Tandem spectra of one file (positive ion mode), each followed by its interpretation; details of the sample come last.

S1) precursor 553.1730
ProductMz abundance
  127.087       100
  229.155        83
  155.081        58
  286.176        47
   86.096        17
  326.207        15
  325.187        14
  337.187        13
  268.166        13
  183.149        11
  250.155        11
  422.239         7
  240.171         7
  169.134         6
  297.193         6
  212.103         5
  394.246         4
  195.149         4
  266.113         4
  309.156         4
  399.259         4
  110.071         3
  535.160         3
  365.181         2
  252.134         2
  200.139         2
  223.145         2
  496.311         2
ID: By mass alone: 169.134 C9H17N2O+, 155.081 C7H11N2O2+, 127.087 C6H11N2O+, 86.096 C5H12N+. Formula: undetermined. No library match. RT 268 s.

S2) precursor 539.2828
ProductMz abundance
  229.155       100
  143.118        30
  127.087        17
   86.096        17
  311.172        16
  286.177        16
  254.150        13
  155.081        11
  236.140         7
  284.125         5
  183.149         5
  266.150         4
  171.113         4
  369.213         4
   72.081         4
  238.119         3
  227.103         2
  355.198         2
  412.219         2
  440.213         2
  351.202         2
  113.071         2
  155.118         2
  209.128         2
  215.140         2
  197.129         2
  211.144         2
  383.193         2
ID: By mass alone: 155.081 C7H11N2O2+, 143.118 C7H15N2O+, 127.087 C6H11N2O+, 86.096 C5H12N+. Tentative formulas, best first: C24H39N6O8+ (score 0.23, explains 100%). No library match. RT 265 s.

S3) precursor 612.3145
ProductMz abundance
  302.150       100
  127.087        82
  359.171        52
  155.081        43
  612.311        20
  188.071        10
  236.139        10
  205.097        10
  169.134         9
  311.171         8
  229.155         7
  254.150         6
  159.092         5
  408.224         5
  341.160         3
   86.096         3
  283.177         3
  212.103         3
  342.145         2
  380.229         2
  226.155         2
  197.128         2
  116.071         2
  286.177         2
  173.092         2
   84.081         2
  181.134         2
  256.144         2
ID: By mass alone: 169.134 C9H17N2O+, 159.092 C10H11N2+, 155.081 C7H11N2O2+, 127.087 C6H11N2O+. Tentative formulas, best first: C29H46N3O11+ (score 0.25, explains 95%). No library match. RT 266 s.

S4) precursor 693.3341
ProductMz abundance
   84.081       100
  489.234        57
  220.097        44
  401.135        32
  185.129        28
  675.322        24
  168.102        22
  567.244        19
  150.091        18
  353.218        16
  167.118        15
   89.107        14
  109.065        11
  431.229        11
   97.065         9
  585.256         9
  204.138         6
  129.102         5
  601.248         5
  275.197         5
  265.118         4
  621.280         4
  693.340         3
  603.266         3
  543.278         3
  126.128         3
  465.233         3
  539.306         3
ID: Losses from the precursor: H2O to 675.322. By mass alone: 167.118 C9H15N2O+, 150.091 C9H12NO+, 129.102 C6H13N2O+, 109.065 C7H9O+, 97.065 C6H9O+, 89.107 C4H13N2+, 84.081 C5H10N+. Formula: undetermined. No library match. RT 269 s.

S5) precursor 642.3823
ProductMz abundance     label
  359.193       100 C15H27N4O6+
  171.077        56 C7H11N2O3+
  270.145        40
   86.096        22 C5H12N+
   86.060        12 C4H8NO+
  143.082        11 C6H11N2O2+
  143.118        11 C7H15N2O+
  189.124        10 C8H17N2O3+
  242.150         8 C11H20N3O3+
  553.335         8 C26H45N6O7+ (loss of C3H7NO2)
  472.277         8 C21H38N5O7+
  188.103         5 C7H14N3O3+
  129.102         5 C6H13N2O+
  525.340         5 C25H45N6O6+
  341.182         4
  171.113         4 C8H15N2O2+
  302.151         4 C16H20N3O3+
  440.252         4
  456.225         4
  412.257         4
  284.161         3
  401.241         3
  199.144         3
  157.097         3
  355.235         3
  288.156         3
  284.198         2
  327.167         2
ID: Likely formula C29H51N7O9 ([M+H]+, ion C29H52N7O9+). (p = 0.83). RT 265 s.

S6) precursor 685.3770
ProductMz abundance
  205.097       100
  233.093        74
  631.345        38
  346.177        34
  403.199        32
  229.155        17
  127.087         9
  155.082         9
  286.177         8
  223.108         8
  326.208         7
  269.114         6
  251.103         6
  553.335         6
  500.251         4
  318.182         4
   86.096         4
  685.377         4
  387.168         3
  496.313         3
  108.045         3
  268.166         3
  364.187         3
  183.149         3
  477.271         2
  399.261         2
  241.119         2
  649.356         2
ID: Losses from the precursor: 3 H2O to 631.345. By mass alone: 155.082 C7H11N2O2+, 127.087 C6H11N2O+. Formula: undetermined. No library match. RT 265 s.

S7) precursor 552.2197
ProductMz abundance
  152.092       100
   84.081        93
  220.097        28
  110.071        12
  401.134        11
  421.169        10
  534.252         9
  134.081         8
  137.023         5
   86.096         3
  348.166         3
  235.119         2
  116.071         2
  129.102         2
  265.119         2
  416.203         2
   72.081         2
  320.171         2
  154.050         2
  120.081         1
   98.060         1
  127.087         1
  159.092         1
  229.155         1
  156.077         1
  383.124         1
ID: By mass alone: 134.081 C5H12NO3+, 110.071 C5H8N3+, 84.081 C5H10N+. Tentative formulas, best first: C25H34N3O11+ (score 0.32, explains 92%). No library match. RT 264 s.

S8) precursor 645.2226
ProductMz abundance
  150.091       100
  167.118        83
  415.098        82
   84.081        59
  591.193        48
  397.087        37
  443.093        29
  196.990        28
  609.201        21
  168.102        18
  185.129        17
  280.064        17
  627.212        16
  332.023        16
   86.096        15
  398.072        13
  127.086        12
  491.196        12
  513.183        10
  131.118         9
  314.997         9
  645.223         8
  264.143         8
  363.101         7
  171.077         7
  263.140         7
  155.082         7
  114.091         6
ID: Losses from the precursor: H2O to 627.212, 2 H2O to 609.201. By mass alone: 171.077 C7H11N2O3+, 168.102 C9H14NO2+, 167.118 C9H15N2O+, 155.082 C7H11N2O2+, 150.091 C9H12NO+, 131.118 C6H15N2O+, 127.086 C6H11N2O+, 114.091 C6H12NO+, 86.096 C5H12N+, 84.081 C5H10N+. Formula: undetermined. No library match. RT 265 s.

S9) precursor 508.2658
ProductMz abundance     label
  234.113       100 C13H16NO3+
  295.145        79 C18H19N2O2+
  198.091        75 C13H12NO+
  229.155        65 C11H21N2O3+
  454.234        44 C26H28N7O+ (loss of 3 H2O)
   70.065        43  C4H8N+
  313.155        27 C18H21N2O3+
  472.244        23 C26H30N7O2+ (loss of 2 H2O)
  252.123        21 C13H18NO4+
  216.102        18 C13H14NO2+
  171.080        13 C12H11O+
  323.139        10 C19H19N2O3+
   81.033        10  C5H5O+
  120.081        10 C8H10N+
  376.224        10
   86.096         8 C5H12N+
  244.097         8 C14H14NO3+
  226.087         8 C14H12NO2+
  341.150         7 C19H21N2O4+
  132.081         7 C9H10N+
  144.081         6 C10H10N+
  217.134         6 C13H17N2O+
  325.176         6 C17H21N6O+
  130.065         6  C9H8N+
  156.081         6 C11H10N+
  200.107         6 C13H14NO+
   98.060         5 C5H8NO+
  307.165         5
ID: Likely formula C26H33N7O4 ([M+H]+, ion C26H34N7O4+). A better scan would help confirm this. (p = 0.83). RT 268 s.
Possible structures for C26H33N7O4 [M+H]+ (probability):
- 0.42 NC(N)=NCCCC(N)C(=O)NC(Cc1c[nH]c2ccccc12)C(=O)NC(Cc1ccccc1)C(=O)O
- 0.58 other

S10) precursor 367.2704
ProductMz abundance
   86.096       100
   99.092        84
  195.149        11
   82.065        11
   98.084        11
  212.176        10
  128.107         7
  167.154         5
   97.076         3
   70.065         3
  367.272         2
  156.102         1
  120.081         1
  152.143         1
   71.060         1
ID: Tentative formulas, best first: C19H35N4O3+ (score 0.75, explains 100%). The first would be C19H34N4O3 as [M+H]+. If C19H35N4O3+: fragment formulas: 212.176 C11H22N3O+, 195.149 C11H19N2O+, 167.154 C10H19N2+, 128.107 C7H14NO+, 99.092 C5H11N2+, 86.096 C5H12N+, 82.065 C5H8N+. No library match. RT 269 s.

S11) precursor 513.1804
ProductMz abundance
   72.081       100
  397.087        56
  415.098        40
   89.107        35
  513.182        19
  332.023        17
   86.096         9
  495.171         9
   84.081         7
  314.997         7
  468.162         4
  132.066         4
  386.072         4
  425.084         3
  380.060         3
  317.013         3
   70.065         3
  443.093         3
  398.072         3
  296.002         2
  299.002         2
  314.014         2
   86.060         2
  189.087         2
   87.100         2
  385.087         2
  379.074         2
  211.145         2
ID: By mass alone: 89.107 C4H13N2+, 86.096 C5H12N+, 84.081 C5H10N+, 72.081 C4H10N+. Formula: undetermined. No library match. RT 266 s.

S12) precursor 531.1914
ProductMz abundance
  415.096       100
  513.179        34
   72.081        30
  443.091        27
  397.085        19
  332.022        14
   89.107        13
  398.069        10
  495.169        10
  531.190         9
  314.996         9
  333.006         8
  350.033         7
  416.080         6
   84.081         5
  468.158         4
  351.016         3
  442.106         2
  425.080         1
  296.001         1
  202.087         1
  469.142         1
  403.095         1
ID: Losses from the precursor: H2O to 513.179. Tentative formulas, best first: C23H25F2N8O5+ (score 0.70, explains 98%); C25H31N4O7S+ (score 0.24, explains 98%). The first would be C23H24F2N8O5 as [M+H]+. If C23H25F2N8O5+: main product ions: 513.179 C23H23F2N8O4+, 495.169 C23H21F2N8O3+, 468.158 C22H20F2N7O3+, 443.091 C19H13F2N6O5+, 416.080 C18H12F2N5O5+, 415.096 C18H13F2N6O4+, 398.069 C18H10F2N5O4+, 397.085 C18H11F2N6O3+, 350.033 C13H6F2N5O5+, 89.107 C4H13N2+, 84.081 C5H10N+, 72.081 C4H10N+. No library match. RT 267 s.

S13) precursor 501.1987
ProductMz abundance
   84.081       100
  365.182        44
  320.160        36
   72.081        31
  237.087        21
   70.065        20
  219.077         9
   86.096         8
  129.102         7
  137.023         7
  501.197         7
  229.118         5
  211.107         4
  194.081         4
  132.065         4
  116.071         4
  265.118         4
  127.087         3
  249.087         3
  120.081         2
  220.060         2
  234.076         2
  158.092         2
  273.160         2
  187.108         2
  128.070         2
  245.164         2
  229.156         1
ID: By mass alone: 129.102 C6H13N2O+, 86.096 C5H12N+, 84.081 C5H10N+, 72.081 C4H10N+, 70.065 C4H8N+. Tentative formulas, best first: C24H29N4O8+ (score 0.24, explains 100%). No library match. RT 269 s.

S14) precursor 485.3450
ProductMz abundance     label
   86.096       100 C5H12N+
  485.345        78 precursor
  182.129        48 C9H16N3O+
  164.119        30 C9H14N3+
  140.107        25 C8H14NO+
   70.065        22  C4H8N+
   99.092        19 C5H11N2+
   84.081        17 C5H10N+
   72.081        14 C4H10N+
  277.203        12 C15H25N4O+
  122.096        12 C8H12N+
  218.082        11 C12H12NO3+
  295.214        11 C15H27N4O2+
  409.294        10
  427.304         9 C20H39N6O4+ (loss of C3H6O)
  128.107         9 C7H14NO+
  313.225         8
  120.081         7 C8H10N+
  136.039         7 C7H6NO2+
  217.098         7 C12H13N2O2+
  181.145         7 C9H17N4+
  212.176         7 C11H22N3O+
  200.140         6 C9H18N3O2+
  165.102         6 C9H13N2O+
  147.092         6 C9H11N2+
  367.271         6 C19H35N4O3+
  142.098         5 C6H12N3O+
  211.095         5
ID: Likely formula C23H44N6O5 ([M+H]+, ion C23H45N6O5+). (p = 0.85). RT 265 s.

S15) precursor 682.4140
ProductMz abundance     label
  383.230       100
  229.155        77 C11H21N2O3+
  286.177        25
  155.081        14 C7H11N2O2+
  682.413        12 precursor
  127.086        10 C6H11N2O+
   86.096         6 C5H12N+
  282.182         4
  337.225         4
  183.113         3
  252.135         3
  270.145         3
  365.219         3
  183.149         3
  482.298         3
  268.167         2
  438.272         2
  201.124         2
  454.266         1
  280.167         1
  440.251         1
  173.128         1
  383.182         1
   84.081         1
  116.070         1
ID: Best ion formula, uncertain: C32H56N7O9+. Another ion of the same compound would help confirm this. (p = 0.52). RT 267 s.

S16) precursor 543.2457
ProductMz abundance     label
  279.134       100 C14H19N2O4+
  221.092        51 C11H13N2O3+
  407.229        35 C20H31N4O5+
  261.124        22 C14H17N2O3+
  362.207        17 C19H28N3O4+
  543.244        13 precursor
   84.081        12 C5H10N+
   86.096         9 C5H12N+
  389.219         9 C20H29N4O4+
  525.234         6 C27H33N4O7+ (loss of H2O)
  253.155         6 C13H21N2O3+
   72.081         5 C4H10N+
  349.187         5
  132.066         5 C5H10NO3+
  195.113         5 C10H15N2O2+
  129.102         5 C6H13N2O+
  344.197         4
  262.108         3
  271.108         3
  203.082         3
  243.114         3
  299.103         3
   86.060         2
  204.066         2
  137.023         2
  188.071         2
  229.156         2
  127.087         2
ID: Likely formula C27H34N4O8 ([M+H]+, ion C27H35N4O8+). (p = 0.82). RT 268 s.

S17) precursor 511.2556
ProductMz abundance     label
  221.129       100 C12H17N2O2+
  249.124        94 C13H17N2O3+
  263.140        72 C14H19N2O3+
  205.098        68 C11H13N2O2+
   70.065        61  C4H8N+
  398.174        48
  164.107        42 C10H14NO+
  264.180        37 C12H26NO5+
  171.077        26 C7H11N2O3+
  225.135        26 C10H17N4O2+
   86.096        24 C5H12N+
  263.176        23 C15H23N2O2+
   72.081        21 C4H10N+
  233.093        19 C12H13N2O3+
  188.104        16 C7H14N3O3+
  292.175        14 C13H26NO6+
  270.147        13
   96.044        13 C5H6NO+
  108.044        12 C6H6NO+
  200.129        11 C10H18NO3+
  242.151        11
  457.254        10
   86.060        10 C4H8NO+
  218.140         9 C10H20NO4+
  483.295         9
  370.211         9
  291.172         8
  493.315         8
ID: Best ion formula, uncertain: C27H35N4O6+. (p = 0.64). RT 268 s.

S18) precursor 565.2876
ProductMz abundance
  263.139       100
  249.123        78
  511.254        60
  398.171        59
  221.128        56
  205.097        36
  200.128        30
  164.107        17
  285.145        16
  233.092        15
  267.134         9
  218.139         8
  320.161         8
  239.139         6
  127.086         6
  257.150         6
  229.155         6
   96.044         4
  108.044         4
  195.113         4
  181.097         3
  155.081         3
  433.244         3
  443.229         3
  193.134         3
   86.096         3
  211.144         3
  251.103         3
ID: By mass alone: 164.107 C10H14NO+, 127.086 C6H11N2O+. Tentative formulas, best first: C27H41N4O9+ (score 0.19, explains 100%). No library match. RT 268 s.

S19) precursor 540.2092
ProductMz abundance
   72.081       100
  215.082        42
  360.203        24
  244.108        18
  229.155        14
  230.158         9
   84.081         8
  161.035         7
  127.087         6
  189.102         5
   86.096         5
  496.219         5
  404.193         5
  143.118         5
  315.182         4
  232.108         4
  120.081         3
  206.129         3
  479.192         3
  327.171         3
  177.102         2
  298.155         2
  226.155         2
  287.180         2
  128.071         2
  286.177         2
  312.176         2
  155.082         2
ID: By mass alone: 127.087 C6H11N2O+, 86.096 C5H12N+, 84.081 C5H10N+, 72.081 C4H10N+. Tentative formulas, best first: C26H30N5O8+ (score 0.16, explains 95%). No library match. RT 266 s.

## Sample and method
Source: Burkholderia
Mass spectrometer: Orbitrap ID-X
Study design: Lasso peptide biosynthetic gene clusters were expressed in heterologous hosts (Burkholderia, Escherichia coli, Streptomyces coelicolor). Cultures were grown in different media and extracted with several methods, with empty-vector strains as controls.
Medium: 2S4G
Method: Orbitrap ID-X LC-MS/MS
Extract: butanol
Project: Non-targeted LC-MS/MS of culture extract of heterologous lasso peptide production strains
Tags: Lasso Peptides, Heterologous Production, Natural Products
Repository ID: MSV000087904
